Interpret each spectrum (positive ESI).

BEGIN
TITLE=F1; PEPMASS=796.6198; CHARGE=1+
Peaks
m/z:120.9664, relInt:87
m/z:146.9822, relInt:604, ann:C2H5NaO4P+
m/z:164.0088, relInt:160, ann:C2H8NNaO4P+
m/z:184.0737, relInt:633
m/z:185.0774, relInt:29
m/z:238.2537, relInt:42, ann:C16H32N+
m/z:250.2536, relInt:215, ann:C17H32N+
m/z:251.2571, relInt:20
m/z:252.2691, relInt:113, ann:C17H34N+
m/z:264.2693, relInt:606, ann:C18H34N+
m/z:265.2718, relInt:58
m/z:282.2799, relInt:53, ann:C18H36NO+
m/z:591.5723, relInt:503, ann:C39H75O3+
m/z:592.5757, relInt:139
m/z:604.6052, relInt:26
m/z:613.5550, relInt:251
m/z:614.5591, relInt:76
m/z:616.6041, relInt:104, ann:C41H78NO2+
m/z:617.6071, relInt:26
m/z:618.6203, relInt:46, ann:C41H80NO2+
m/z:633.5833, relInt:131, ann:C41H77O4+
m/z:634.5878, relInt:35
m/z:655.5651, relInt:138
m/z:656.5680, relInt:46
m/z:737.5474, relInt:1000, ann:C41H79NaO7P+ (loss of C3H9N)
m/z:738.5493, relInt:294
m/z:753.5425, relInt:28
m/z:796.6201, relInt:114, ann:C44H88NNaO7P+ (precursor)
END
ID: Best ion formula, uncertain: C44H88NNaO7P+. Likely class: Glycerophospholipids. This scan alone may not settle the call. Confidence 0.75. It comes off at 61.9 min.

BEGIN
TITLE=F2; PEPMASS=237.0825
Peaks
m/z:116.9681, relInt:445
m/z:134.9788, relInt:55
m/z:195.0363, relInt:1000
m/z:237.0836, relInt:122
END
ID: Reads as calcium adduct ion (CaC8H21O3S+). Confidence 0.93. It comes off at 62.1 min.

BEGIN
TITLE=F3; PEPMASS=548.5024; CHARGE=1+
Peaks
m/z:107.0491, relInt:1000, ann:C7H7O+
m/z:121.0644, relInt:30
m/z:149.0598, relInt:835, ann:C9H9O2+
m/z:163.1120, relInt:130, ann:C11H15O+
m/z:167.0707, relInt:68, ann:C9H11O3+
m/z:198.2417, relInt:22
m/z:205.1229, relInt:36
m/z:213.9626, relInt:21
m/z:219.1741, relInt:37
m/z:267.8233, relInt:21
m/z:305.1466, relInt:21
m/z:317.0370, relInt:24
m/z:362.1042, relInt:24
m/z:530.5241, relInt:24
END
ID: Likely Irganox 1076, CCCCCCCCCCCCCCCCCCOC(=O)CCc1cc(C(C)(C)C)c(O)c(C(C)(C)C)c1 or a close isomer (C35H62O3, [M+NH4]+). Likely class: Fatty Acyls. Confidence 0.81. It comes off at 62.3 min.
Possible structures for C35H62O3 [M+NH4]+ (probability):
  Irganox 1076, CCCCCCCCCCCCCCCCCCOC(=O)CCc1cc(C(C)(C)C)c(O)c(C(C)(C)C)c1 0.81
  other 0.19

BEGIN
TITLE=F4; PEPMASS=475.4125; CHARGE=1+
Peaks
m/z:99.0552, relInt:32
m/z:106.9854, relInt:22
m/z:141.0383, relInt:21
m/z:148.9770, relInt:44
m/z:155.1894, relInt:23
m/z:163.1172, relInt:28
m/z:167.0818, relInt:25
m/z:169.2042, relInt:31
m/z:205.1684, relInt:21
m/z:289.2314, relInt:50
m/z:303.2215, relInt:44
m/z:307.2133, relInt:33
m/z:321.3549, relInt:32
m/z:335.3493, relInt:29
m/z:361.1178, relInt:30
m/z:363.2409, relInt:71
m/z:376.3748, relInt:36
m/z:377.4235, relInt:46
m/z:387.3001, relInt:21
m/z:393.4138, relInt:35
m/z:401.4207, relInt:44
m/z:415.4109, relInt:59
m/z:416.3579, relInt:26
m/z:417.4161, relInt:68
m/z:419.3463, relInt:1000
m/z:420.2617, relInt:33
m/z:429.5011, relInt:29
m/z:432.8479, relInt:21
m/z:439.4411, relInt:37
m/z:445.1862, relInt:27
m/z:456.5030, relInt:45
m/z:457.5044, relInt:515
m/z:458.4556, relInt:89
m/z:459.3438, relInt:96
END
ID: Best ion formula, uncertain: C31H55O3+. This scan alone may not settle the call. Much of the strong signal is not assigned to this ion. It comes off at 62.4 min.

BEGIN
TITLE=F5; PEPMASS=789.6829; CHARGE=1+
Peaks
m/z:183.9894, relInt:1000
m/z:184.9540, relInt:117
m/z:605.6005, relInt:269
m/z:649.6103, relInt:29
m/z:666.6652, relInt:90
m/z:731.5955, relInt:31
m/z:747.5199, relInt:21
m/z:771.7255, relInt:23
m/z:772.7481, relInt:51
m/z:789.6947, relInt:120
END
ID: Best ion formula, uncertain: C45H94N2O6P+. This ion alone may not settle the call. It comes off at 62.5 min.

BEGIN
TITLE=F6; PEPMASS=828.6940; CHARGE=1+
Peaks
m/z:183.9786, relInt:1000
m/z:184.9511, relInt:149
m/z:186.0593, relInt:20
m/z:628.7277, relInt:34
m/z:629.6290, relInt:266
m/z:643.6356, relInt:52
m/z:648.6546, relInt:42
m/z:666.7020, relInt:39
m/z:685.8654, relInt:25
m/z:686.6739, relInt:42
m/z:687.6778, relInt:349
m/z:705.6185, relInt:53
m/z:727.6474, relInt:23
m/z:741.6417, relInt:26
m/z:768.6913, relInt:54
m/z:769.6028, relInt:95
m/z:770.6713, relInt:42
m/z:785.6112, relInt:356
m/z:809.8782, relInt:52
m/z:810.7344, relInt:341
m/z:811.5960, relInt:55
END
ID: Best ion formula, uncertain: C48H94NO9+. This scan alone may not settle the call. Much of the strong signal is not assigned to this ion. It comes off at 62.7 min.

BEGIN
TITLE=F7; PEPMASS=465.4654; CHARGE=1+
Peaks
m/z:95.0855, relInt:114, ann:C7H11+
m/z:97.1011, relInt:94, ann:C7H13+
m/z:103.0754, relInt:24, ann:C5H11O2+
m/z:109.1012, relInt:89, ann:C8H13+
m/z:111.1169, relInt:61, ann:C8H15+
m/z:115.0755, relInt:14
m/z:121.1013, relInt:21
m/z:123.1170, relInt:66, ann:C9H15+
m/z:125.0963, relInt:25, ann:C8H13O+
m/z:125.1327, relInt:29, ann:C9H17+
m/z:135.1170, relInt:28, ann:C10H15+
m/z:137.1327, relInt:37, ann:C10H17+
m/z:139.1121, relInt:33, ann:C9H15O+
m/z:149.1328, relInt:29, ann:C11H17+
m/z:151.1485, relInt:17
m/z:153.1277, relInt:31, ann:C10H17O+
m/z:163.1484, relInt:29, ann:C12H19+
m/z:167.1434, relInt:28, ann:C11H19O+
m/z:177.1642, relInt:22, ann:C13H21+
m/z:181.1593, relInt:22
m/z:195.1749, relInt:16
m/z:209.1903, relInt:13
m/z:215.2013, relInt:15
m/z:229.2169, relInt:16
m/z:257.2483, relInt:15
m/z:271.2637, relInt:14
m/z:285.2794, relInt:16
m/z:313.3105, relInt:14
m/z:327.3263, relInt:15
m/z:373.3837, relInt:15
m/z:375.3991, relInt:18
m/z:391.3946, relInt:27, ann:C27H51O+ (loss of C4H10O)
m/z:393.4097, relInt:26, ann:C27H53O+ (loss of C4H8O)
m/z:411.4206, relInt:540, ann:C27H55O2+ (loss of C4H6)
m/z:412.4239, relInt:61
m/z:465.4670, relInt:1000, ann:C31H61O2+ (precursor)
END
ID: Best ion formula, uncertain: C31H61O2+. This ion alone may not settle the call. Confidence 0.63. It comes off at 62.7 min.

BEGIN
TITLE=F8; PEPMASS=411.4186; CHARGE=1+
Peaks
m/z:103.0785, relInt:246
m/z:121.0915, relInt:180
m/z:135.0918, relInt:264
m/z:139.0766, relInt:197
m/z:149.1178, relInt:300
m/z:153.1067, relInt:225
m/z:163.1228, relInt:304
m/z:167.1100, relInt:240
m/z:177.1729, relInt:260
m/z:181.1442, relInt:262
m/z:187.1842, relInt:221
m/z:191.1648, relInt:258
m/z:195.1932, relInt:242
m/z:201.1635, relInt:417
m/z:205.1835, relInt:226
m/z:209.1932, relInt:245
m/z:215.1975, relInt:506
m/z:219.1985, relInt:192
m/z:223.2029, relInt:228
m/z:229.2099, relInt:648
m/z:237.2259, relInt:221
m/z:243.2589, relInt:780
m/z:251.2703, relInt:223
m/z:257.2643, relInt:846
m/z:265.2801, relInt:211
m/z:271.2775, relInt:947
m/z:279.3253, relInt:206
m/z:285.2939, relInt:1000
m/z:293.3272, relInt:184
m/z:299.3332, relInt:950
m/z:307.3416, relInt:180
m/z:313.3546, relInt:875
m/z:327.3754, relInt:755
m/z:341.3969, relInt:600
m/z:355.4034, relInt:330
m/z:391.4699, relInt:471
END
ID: Best ion formula, uncertain: C27H55O2+. This scan alone may not settle the call. Much of the strong signal is not assigned to this ion. It comes off at 62.7 min.

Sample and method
Species: Homo sapiens
Mass spectrometer: LTQ Orbitrap Velos
Preparation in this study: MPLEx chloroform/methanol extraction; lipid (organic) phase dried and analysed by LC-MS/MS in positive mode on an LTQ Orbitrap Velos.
Run details: material: Calu-3 2B4 cells; treatment: mock infection; method: lipidomics, positive mode; time: 12 hours
Data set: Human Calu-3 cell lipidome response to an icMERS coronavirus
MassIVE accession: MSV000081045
